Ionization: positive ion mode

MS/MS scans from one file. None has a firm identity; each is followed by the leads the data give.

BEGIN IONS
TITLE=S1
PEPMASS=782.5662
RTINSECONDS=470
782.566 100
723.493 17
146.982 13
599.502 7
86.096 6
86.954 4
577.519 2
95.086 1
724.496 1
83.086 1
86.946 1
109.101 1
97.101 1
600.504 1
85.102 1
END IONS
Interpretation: Probably PC 34:1, C42H82NO8P, as [M+Na]+. (p = 0.80).
Peaks: 86.096 = C5H12N+ | 95.086 = C7H11+ | 146.982 = C2H5NaO4P+ | 577.519 = C37H69O4+ | 599.502 = C37H68NaO4+ loss of C5H14NO4P | 723.493 = C39H73NaO8P+ loss of C3H9N | 782.566 = C42H82NNaO8P+ (precursor)

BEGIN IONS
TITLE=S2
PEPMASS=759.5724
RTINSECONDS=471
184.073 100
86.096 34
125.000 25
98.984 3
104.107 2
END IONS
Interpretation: [M+H]+ of PC 34:2, C42H80NO8P. The selected precursor is its M+1 isotope peak. (p = 0.91)

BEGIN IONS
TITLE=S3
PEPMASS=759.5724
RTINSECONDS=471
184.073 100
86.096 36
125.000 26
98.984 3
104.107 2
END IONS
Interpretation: [M+H]+ of PC 34:2, C42H80NO8P. The selected precursor is its M+1 isotope peak. (p = 0.91)

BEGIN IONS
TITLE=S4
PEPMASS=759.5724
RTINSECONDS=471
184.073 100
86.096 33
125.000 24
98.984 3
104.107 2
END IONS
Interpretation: [M+H]+ of PC 34:2, C42H80NO8P. The selected precursor is its M+1 isotope peak. (p = 0.91)

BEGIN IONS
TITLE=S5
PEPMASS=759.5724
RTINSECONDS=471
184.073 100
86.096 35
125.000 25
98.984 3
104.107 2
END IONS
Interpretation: [M+H]+ of PC 34:2, C42H80NO8P. The selected precursor is its M+1 isotope peak. (p = 0.91)

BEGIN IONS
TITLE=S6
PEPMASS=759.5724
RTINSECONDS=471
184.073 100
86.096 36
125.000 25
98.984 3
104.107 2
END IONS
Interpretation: [M+H]+ of PC 34:2, C42H80NO8P. The selected precursor is its M+1 isotope peak. (p = 0.91)

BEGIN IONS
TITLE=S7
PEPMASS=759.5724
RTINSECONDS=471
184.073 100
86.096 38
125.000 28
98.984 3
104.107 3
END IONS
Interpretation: [M+H]+ of PC 34:2, C42H80NO8P. The selected precursor is its M+1 isotope peak. (p = 0.92)

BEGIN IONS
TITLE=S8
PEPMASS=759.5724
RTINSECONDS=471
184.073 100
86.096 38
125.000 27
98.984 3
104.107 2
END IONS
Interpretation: [M+H]+ of PC 34:2, C42H80NO8P. The selected precursor is its M+1 isotope peak. (p = 0.91)

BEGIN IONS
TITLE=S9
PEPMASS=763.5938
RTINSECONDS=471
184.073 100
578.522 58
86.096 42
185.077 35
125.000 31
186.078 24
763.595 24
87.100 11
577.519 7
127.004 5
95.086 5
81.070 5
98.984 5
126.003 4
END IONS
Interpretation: Ion formula probably C41H84N2O8P+. (p = 0.68).
Peaks: 81.070 = C6H9+ | 86.096 = C5H12N+ | 95.086 = C7H11+ | 98.984 = H4O4P+ | 125.000 = C2H6O4P+ | 184.073 = C5H15NO4P+ | 577.519 = C37H69O4+ loss of C4H15N2O4P | 763.595 = C41H84N2O8P+ (precursor)

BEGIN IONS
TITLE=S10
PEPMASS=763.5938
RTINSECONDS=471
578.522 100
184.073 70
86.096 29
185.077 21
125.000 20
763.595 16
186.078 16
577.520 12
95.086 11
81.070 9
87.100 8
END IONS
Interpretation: By mass alone: 95.086 C7H11+, 86.096 C5H12N+, 81.070 C6H9+.

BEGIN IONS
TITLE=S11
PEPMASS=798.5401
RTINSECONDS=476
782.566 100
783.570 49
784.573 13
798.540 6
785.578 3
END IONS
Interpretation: Ion formula probably C42H82KNO8P+. This ion alone may not settle the call. Much of the strong signal is not assigned to this ion.

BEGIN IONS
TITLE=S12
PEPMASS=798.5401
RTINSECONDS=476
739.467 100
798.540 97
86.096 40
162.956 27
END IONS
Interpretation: A weak lead: PC 34:1, C42H82NO8P, [M+K]+. (p = 0.57).
Peaks: 86.096 = C5H12N+ | 162.956 = C2H5KO4P+ | 739.467 = C39H73KO8P+ loss of C3H9N | 798.540 = C42H82KNO8P+ (precursor)

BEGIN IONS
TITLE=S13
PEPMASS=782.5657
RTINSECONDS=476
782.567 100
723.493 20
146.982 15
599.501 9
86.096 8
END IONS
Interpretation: Probably PC 34:1, C42H82NO8P, as [M+Na]+. (p = 0.79).
Peaks: 86.096 = C5H12N+ | 146.982 = C2H5NaO4P+ | 599.501 = C37H68NaO4+ loss of C5H14NO4P | 723.493 = C39H73NaO8P+ loss of C3H9N | 782.567 = C42H82NNaO8P+ (precursor)

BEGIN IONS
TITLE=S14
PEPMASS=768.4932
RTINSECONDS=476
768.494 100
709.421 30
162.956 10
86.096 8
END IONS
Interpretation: Ion formula probably C40H76KNO8P+. Class: Glycerophospholipids. This ion alone may not settle the call. (p = 0.87).
Peaks: 86.096 = C5H12N+ | 162.956 = C2H5KO4P+ | 709.421 = C37H67KO8P+ loss of C3H9N | 768.494 = C40H76KNO8P+ (precursor)

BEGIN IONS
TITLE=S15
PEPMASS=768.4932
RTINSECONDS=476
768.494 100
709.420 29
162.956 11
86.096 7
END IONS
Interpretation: Ion formula probably C40H76KNO8P+. Class: Glycerophospholipids. This ion alone may not settle the call. (p = 0.88).
Peaks: 86.096 = C5H12N+ | 162.956 = C2H5KO4P+ | 709.420 = C37H67KO8P+ loss of C3H9N | 768.494 = C40H76KNO8P+ (precursor)

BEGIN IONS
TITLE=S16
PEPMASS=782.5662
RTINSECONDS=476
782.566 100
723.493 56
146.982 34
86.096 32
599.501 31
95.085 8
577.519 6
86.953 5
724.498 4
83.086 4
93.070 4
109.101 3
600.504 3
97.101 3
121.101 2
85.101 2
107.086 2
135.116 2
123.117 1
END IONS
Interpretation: Ion formula probably C42H82NNaO8P+. (p = 0.85).
Peaks: 83.086 = C6H11+ | 86.096 = C5H12N+ | 93.070 = C7H9+ | 95.085 = C7H11+ | 97.101 = C7H13+ | 109.101 = C8H13+ | 146.982 = C2H5NaO4P+ | 577.519 = C37H69O4+ | 599.501 = C37H68NaO4+ loss of C5H14NO4P | 723.493 = C39H73NaO8P+ loss of C3H9N | 782.566 = C42H82NNaO8P+ (precursor)
